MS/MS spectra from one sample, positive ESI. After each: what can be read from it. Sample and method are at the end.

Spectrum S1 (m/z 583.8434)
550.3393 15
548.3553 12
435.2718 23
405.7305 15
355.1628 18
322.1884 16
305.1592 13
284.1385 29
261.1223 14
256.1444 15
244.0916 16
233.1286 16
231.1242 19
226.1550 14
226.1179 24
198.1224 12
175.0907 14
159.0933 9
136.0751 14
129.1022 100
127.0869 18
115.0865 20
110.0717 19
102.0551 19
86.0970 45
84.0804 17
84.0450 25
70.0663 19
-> Low-mass fragments fit 115.0865 C5H11N2O+, 102.0551 C4H8NO2+, 86.0970 C5H12N+, 84.0804 C5H10N+, 84.0450 C4H6NO+, 70.0663 C4H8N+. tR 3.9 min.

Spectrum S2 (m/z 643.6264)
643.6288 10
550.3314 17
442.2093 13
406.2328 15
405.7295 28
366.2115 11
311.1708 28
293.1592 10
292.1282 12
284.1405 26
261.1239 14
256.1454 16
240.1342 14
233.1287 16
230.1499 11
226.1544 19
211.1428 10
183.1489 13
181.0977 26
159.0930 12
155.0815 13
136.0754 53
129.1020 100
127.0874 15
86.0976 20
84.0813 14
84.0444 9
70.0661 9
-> Low-mass fragments fit 127.0874 C6H11N2O+, 86.0976 C5H12N+, 84.0813 C5H10N+, 84.0444 C4H6NO+, 70.0661 C4H8N+. tR 3.9 min.

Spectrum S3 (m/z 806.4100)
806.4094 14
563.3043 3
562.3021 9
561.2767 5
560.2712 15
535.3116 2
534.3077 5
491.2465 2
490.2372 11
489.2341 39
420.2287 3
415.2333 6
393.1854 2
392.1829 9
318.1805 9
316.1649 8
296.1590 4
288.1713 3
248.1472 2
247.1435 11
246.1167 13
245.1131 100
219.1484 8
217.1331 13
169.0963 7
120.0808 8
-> Tentatively CC(NC(=O)C(NC(=O)C(N)Cc1ccccc1)C(C)C)C(=O)N1CCCC1C(=O)NC(Cc1ccccc1)C(=O)N1CCCC1C(=O)NC(CCC(=O)O)C(=O)O or a related isomer (C41H55N7O10, [M+H]+). Likely class: Carboxylic acids and derivatives. tR 4.0 min.
Structure candidates for C41H55N7O10 [M+H]+, most likely first: CC(NC(=O)C(NC(=O)C(N)Cc1ccccc1)C(C)C)C(=O)N1CCCC1C(=O)NC(Cc1ccccc1)C(=O)N1CCCC1C(=O)NC(CCC(=O)O)C(=O)O: 60% | other: 40%
Annotated peaks: 120.0808 = C8H10N+ | 169.0963 = C8H13N2O2+ | 217.1331 = C13H17N2O+ | 219.1484 = C13H19N2O+ | 247.1435 = C14H19N2O2+ | 316.1649 = C17H22N3O3+ | 318.1805 = C17H24N3O3+ | 489.2341 = C24H33N4O7+ | 806.4094 = C41H56N7O10+ precursor

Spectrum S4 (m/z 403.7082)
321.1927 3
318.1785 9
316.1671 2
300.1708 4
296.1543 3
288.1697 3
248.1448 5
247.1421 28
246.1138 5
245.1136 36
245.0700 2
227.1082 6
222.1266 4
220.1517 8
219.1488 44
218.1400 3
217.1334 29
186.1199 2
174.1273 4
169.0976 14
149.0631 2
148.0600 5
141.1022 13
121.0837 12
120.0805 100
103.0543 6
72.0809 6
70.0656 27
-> Low-mass fragments fit 120.0805 C8H10N+, 103.0543 C8H7+, 72.0809 C4H10N+, 70.0656 C4H8N+. tR 4.0 min.

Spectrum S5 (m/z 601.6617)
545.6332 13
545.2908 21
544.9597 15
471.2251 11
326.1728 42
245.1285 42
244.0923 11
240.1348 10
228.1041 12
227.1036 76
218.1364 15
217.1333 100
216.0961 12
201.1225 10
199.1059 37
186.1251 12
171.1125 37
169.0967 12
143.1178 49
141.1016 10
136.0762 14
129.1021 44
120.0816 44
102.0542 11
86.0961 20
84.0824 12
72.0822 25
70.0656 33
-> Low-mass fragments fit 136.0762 C8H10NO+, 120.0816 C8H10N+, 102.0542 C4H8NO2+, 86.0961 C5H12N+, 70.0656 C4H8N+. tR 4.0 min.

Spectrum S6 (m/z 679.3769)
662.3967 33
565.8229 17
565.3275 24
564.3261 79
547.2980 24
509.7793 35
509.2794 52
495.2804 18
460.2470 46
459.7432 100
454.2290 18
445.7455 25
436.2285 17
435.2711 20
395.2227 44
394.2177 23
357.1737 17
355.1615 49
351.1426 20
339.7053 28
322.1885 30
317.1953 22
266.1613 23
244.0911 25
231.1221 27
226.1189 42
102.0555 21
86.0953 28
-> Low-mass fragments fit 102.0555 C4H8NO2+, 86.0953 C5H12N+. tR 4.0 min.

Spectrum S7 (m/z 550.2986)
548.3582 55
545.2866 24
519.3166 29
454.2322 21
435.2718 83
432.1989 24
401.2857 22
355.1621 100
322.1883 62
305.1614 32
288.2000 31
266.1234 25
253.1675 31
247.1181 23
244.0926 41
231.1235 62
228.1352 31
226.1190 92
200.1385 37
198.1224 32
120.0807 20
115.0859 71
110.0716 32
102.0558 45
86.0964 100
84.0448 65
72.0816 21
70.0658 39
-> Low-mass fragments fit 120.0807 C8H10N+, 115.0859 C5H11N2O+, 102.0558 C4H8NO2+, 86.0964 C5H12N+, 84.0448 C4H6NO+, 72.0816 C4H10N+, 70.0658 C4H8N+. tR 4.0 min.

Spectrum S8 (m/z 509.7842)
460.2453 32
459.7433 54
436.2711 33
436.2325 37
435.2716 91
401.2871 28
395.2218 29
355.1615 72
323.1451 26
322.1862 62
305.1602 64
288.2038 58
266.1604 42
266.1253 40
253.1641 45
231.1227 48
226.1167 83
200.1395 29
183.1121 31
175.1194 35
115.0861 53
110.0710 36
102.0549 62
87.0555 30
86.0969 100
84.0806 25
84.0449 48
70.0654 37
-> Low-mass fragments fit 115.0861 C5H11N2O+, 102.0549 C4H8NO2+, 87.0555 C3H7N2O+, 86.0969 C5H12N+, 84.0806 C5H10N+, 84.0449 C4H6NO+, 70.0654 C4H8N+. tR 4.0 min.

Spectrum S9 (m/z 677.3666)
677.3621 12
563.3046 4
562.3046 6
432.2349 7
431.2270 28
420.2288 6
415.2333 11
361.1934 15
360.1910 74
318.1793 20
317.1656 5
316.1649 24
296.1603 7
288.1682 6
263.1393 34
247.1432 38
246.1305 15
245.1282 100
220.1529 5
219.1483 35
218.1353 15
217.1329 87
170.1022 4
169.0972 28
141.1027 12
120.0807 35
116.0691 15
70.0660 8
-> [M+H]+ of C36H48N6O7; probably CC(NC(=O)C(NC(=O)C(N)Cc1ccccc1)C(C)C)C(=O)N1CCCC1C(=O)NC(Cc1ccccc1)C(=O)N1CCCC1C(=O)O or a near isomer. Likely class: Polypeptides. tR 4.1 min.
Structure candidates for C36H48N6O7 [M+H]+, most likely first: CC(NC(=O)C(NC(=O)C(N)Cc1ccccc1)C(C)C)C(=O)N1CCCC1C(=O)NC(Cc1ccccc1)C(=O)N1CCCC1C(=O)O: 76% | other: 24%
Annotated peaks: 70.0660 = C4H8N+ | 120.0807 = C8H10N+ | 141.1027 = C7H13N2O+ | 169.0972 = C8H13N2O2+ | 217.1329 = C13H17N2O+ | 219.1483 = C13H19N2O+ | 245.1282 = C14H17N2O2+ | 247.1432 = C14H19N2O2+ | 263.1393 = C14H19N2O3+ | 296.1603 = C14H22N3O4+ | 316.1649 = C17H22N3O3+ | 360.1910 = C19H26N3O4+ | 415.2333 = C22H31N4O4+ | 432.2349 = C24H34NO6+ | 563.3046 = C35H39N4O3+ (loss of CH10N2O4) | 677.3621 = C36H49N6O7+ precursor

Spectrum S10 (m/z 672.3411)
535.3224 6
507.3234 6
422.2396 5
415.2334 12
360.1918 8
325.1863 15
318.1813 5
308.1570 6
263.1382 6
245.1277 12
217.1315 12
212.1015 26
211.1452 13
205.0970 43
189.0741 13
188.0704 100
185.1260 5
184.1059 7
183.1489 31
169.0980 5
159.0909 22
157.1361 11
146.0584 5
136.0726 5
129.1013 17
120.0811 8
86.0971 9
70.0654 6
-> Low-mass fragments fit 120.0811 C8H10N+, 86.0971 C5H12N+, 70.0654 C4H8N+. tR 4.2 min.

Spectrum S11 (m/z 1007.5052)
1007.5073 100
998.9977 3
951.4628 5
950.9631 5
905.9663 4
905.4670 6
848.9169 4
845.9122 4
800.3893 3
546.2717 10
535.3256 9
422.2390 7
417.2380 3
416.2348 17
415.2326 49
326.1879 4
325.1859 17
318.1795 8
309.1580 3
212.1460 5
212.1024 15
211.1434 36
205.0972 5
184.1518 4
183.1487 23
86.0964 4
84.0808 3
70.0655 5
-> Low-mass fragments fit 86.0964 C5H12N+, 84.0808 C5H10N+, 70.0655 C4H8N+. tR 4.2 min.

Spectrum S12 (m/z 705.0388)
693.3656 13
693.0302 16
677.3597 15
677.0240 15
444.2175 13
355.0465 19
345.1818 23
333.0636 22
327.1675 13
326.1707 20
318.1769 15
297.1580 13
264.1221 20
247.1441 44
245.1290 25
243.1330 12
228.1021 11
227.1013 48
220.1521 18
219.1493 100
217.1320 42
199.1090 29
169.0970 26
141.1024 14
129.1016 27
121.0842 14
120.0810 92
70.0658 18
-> Low-mass fragments fit 120.0810 C8H10N+, 70.0658 C4H8N+. tR 4.2 min.

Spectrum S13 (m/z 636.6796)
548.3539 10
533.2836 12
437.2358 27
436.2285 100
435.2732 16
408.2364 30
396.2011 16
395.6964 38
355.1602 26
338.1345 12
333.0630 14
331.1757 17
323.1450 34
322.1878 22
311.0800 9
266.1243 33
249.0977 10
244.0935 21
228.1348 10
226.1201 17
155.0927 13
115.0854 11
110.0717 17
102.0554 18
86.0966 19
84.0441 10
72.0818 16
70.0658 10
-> Low-mass fragments fit 115.0854 C5H11N2O+, 102.0554 C4H8NO2+, 86.0966 C5H12N+, 84.0441 C4H6NO+, 72.0818 C4H10N+, 70.0658 C4H8N+. tR 4.2 min.

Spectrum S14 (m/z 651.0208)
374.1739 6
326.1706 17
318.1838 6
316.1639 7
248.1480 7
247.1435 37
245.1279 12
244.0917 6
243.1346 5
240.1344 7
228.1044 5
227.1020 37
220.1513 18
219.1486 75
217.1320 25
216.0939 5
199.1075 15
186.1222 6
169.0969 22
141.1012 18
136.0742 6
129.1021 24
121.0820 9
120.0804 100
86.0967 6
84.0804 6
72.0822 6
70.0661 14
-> Low-mass fragments fit 120.0804 C8H10N+, 86.0967 C5H12N+, 84.0804 C5H10N+, 70.0661 C4H8N+. tR 4.3 min.

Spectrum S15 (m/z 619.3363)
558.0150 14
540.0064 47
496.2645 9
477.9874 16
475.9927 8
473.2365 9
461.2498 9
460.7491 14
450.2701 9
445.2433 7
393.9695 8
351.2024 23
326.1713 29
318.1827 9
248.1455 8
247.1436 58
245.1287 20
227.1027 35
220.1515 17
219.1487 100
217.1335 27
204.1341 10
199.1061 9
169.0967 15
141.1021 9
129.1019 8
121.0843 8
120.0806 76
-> Low-mass fragments fit 120.0806 C8H10N+. tR 4.3 min.

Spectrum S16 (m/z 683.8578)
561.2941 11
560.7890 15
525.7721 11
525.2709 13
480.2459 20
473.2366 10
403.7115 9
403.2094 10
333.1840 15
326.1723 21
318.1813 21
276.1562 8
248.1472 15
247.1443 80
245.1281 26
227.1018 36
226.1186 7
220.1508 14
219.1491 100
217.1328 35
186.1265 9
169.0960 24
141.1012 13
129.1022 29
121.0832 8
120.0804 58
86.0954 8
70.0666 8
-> Low-mass fragments fit 120.0804 C8H10N+, 86.0954 C5H12N+. tR 4.3 min.

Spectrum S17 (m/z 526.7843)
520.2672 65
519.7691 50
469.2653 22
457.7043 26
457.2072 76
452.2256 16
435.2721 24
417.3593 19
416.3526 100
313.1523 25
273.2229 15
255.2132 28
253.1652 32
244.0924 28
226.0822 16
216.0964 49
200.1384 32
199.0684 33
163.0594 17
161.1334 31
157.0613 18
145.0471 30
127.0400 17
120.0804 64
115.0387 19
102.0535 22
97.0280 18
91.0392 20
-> Low-mass fragments fit 161.1334 C12H17+, 120.0804 C8H10N+, 115.0387 C5H7O3+, 91.0392 C3H7O3+. tR 4.3 min.

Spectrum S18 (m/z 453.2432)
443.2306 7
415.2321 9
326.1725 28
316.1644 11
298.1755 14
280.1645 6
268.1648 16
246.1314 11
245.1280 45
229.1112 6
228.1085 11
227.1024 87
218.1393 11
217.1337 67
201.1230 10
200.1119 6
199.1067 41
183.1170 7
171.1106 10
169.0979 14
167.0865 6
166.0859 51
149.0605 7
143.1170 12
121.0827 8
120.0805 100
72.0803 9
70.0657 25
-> Low-mass fragments fit 120.0805 C8H10N+, 72.0803 C4H10N+, 70.0657 C4H8N+. tR 4.4 min.

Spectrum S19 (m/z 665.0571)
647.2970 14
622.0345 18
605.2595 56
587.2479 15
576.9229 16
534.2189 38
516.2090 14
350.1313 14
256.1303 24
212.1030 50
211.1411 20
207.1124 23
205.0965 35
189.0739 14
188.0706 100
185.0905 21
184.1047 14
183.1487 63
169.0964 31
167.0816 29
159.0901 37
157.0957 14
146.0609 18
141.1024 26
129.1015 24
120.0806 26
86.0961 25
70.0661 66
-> Low-mass fragments fit 120.0806 C8H10N+, 86.0961 C5H12N+, 70.0661 C4H8N+. tR 4.4 min.

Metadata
Source given for the study: food metagenome
MS platform: maXis
Preparation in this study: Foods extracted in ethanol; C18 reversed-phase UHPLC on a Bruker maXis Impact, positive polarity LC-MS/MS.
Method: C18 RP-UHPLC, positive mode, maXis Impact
Extract: ethanol
Material: food
Dose: 10x dilution
Study: FOOD Project - Plate 1
Repository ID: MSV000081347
